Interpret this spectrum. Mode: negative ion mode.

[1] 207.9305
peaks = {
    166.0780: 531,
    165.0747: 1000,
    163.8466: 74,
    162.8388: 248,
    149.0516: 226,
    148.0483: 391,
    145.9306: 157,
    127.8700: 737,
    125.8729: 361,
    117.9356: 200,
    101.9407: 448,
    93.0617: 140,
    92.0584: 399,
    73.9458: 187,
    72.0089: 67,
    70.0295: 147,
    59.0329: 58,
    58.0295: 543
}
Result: Likely inorganic or metal-containing ion. This scan alone may not settle the call. Estimated probability 0.78. The spectrum may be mixed. Observed at 337 s. Collision energy 35.

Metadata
Source: Homo sapiens
Mass spectrometer: Thermo Orbitrap Fusion Lumos Tribrid
Preparation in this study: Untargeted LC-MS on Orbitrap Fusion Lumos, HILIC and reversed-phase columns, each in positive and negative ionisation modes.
Method: reversed-phase negative mode
Material: pre-infusion CD19 CAR-T cells
Clinical group: leukemia
Sample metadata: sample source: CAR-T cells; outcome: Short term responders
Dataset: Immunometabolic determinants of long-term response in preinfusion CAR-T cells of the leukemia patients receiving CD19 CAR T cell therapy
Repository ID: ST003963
